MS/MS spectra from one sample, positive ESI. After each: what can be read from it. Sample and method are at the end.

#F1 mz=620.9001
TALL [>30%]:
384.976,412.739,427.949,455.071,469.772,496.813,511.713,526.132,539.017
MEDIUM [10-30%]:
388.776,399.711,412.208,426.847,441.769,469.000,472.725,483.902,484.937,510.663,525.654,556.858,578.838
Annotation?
Reads as inorganic or metal-containing ion. RT 23.5 min.

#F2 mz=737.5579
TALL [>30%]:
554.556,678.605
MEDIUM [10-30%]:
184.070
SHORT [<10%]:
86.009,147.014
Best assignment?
Composition C40H79N2NaO6P+; not identified further. A better scan would help confirm this. RT 23.5 min.

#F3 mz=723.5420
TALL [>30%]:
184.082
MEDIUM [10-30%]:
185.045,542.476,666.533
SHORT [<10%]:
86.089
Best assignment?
Likely the lipid SM 34:2;O2 (C39H77N2O6P, [M+Na]+). A better scan would help confirm this. RT 23.5 min.

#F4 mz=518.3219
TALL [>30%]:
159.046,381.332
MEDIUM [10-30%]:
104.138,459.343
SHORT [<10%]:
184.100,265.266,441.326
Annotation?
Composition C24H50NNaO7P+; not identified further. This ion alone may not settle the call. RT 23.5 min.

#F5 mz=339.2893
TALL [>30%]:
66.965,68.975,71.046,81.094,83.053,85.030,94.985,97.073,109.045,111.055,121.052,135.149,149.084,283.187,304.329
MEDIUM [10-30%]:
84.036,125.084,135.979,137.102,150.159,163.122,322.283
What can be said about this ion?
Unassigned. RT 23.6 min.

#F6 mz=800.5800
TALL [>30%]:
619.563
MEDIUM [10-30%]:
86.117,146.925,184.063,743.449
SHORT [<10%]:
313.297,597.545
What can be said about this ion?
Tentative composition C44H83NO9P+. A better scan would help confirm this. RT 23.6 min.
Assigned peaks: 619.563 = C40H75O4+ | 597.545 = C37H73O5+

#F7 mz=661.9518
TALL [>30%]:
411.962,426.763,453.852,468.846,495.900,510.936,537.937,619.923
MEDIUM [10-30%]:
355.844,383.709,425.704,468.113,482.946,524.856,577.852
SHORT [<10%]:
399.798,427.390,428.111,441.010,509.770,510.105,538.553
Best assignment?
Reads as inorganic or metal-containing ion. RT 23.6 min.

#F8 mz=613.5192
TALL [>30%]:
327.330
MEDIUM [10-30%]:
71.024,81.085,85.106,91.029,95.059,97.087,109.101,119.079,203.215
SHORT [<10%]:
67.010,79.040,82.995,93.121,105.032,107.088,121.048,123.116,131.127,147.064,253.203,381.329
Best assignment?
Tentative composition C40H69O4+. Some main peaks are unassigned, so the spectrum may be mixed. RT 23.6 min.

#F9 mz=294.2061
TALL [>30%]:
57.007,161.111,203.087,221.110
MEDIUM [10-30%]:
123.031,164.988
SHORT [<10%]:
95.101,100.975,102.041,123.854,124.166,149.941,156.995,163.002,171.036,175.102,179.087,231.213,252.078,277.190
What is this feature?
Tentative composition C17H28NO3+. A better scan would help confirm this. Some main peaks are unassigned, so the spectrum may be mixed. RT 23.6 min.

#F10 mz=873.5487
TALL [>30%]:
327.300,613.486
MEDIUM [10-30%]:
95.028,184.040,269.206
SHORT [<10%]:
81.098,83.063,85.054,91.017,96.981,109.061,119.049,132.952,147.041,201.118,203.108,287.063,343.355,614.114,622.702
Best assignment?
Tentative composition C46H82O13P+. A better scan would help confirm this. Some main peaks are unassigned, so the spectrum may be mixed. RT 23.6 min.

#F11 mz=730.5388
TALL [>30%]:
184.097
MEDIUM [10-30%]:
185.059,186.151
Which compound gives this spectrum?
Ion C40H77NO8P+, likely [M+H]+ of C40H76NO8P; structure open. RT 23.6 min.
Assigned peaks: 185.059 = C12H9O2+ | 184.097 = C9H14NO3+

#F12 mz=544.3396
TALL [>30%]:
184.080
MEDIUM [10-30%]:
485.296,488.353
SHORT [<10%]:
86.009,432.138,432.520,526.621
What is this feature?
Tentative composition C26H52NNaO7P+. This ion alone may not settle the call. RT 23.6 min.

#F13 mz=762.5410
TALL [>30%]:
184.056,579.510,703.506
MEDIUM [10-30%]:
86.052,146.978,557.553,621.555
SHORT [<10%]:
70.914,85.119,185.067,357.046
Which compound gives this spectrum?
Composition C42H78NNaO7P+; not identified further. Class: Glycerophospholipids. A better scan would help confirm this. RT 23.6 min.
Assigned peaks: 703.506 = C42H72O6P+ | 557.553 = C38H71NO+•

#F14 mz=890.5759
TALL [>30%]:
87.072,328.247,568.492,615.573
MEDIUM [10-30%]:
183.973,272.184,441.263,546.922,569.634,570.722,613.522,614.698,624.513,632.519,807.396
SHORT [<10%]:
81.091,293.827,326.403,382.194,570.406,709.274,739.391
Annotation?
Tentative composition C46H85NO13P+. A better scan would help confirm this. RT 23.6 min.
Assigned peaks: 615.573 = C44H73N+• | 613.522 = C43H67NO+• | 568.492 = C34H66NO5+ | 441.263 = C27H37O5+ | 328.247 = C18H34NO4+ | 272.184 = C14H26NO4+

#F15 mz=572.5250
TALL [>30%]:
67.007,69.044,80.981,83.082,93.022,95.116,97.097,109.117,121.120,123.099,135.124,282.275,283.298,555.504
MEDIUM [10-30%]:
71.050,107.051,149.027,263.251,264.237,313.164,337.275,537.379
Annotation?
Tentative composition C34H70NO5+. Some main peaks are unassigned, so the spectrum may be mixed. RT 23.6 min.

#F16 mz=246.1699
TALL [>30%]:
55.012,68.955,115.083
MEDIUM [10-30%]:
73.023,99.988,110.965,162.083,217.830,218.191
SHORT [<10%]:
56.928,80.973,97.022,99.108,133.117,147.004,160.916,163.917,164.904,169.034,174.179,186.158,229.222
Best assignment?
Tentative composition C12H24NO4+. RT 23.6 min.

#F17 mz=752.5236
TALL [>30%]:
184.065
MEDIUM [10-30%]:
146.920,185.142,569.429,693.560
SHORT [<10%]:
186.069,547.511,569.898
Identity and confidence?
Tentatively the lipid PC 32:2 (C40H76NO8P, [M+Na]+). This ion alone may not settle the call. RT 23.6 min.
Assigned peaks: 569.429 = C31H63NaO5P+

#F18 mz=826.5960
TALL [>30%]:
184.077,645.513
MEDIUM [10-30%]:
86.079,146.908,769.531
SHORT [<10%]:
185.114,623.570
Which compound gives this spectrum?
Tentative composition C46H85NO9P+. RT 23.6 min.

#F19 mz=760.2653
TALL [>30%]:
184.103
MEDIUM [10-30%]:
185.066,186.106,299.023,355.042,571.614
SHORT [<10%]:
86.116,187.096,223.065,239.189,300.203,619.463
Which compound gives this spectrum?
Composition C33H46NO19+; not identified further. A better scan would help confirm this. Some main peaks are unassigned, so the spectrum may be mixed. RT 23.6 min.

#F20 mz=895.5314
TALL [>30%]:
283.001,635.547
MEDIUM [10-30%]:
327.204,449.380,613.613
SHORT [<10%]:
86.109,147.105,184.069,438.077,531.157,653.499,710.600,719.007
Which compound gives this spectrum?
Tentatively the lipid PI 37:4 (C46H81O13P, [M+Na]+). This ion alone may not settle the call. RT 23.6 min.
Assigned peaks: 635.547 = C38H77NaO3P+ | 531.157 = C21H33NaO12P+ | 327.204 = C16H33NaO3P+

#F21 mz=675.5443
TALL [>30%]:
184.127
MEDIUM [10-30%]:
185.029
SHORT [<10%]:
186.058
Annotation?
Tentative composition C37H76N2O6P+. A better scan would help confirm this. Some main peaks are unassigned, so the spectrum may be mixed. RT 23.7 min.

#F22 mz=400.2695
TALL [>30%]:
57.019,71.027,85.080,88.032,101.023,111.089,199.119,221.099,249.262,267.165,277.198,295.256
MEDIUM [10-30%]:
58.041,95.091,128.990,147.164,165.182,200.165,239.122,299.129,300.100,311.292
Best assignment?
Tentative composition C21H38NO6+. A better scan would help confirm this. Some main peaks are unassigned, so the spectrum may be mixed. RT 23.7 min.

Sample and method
Sample origin: Homo sapiens
Acquired on: Orbitrap Eclipse
Study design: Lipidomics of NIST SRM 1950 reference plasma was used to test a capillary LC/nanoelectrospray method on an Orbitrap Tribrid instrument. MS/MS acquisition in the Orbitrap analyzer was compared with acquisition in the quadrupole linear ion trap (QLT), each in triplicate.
Method: MS/MS in quadrupole linear ion trap
Material: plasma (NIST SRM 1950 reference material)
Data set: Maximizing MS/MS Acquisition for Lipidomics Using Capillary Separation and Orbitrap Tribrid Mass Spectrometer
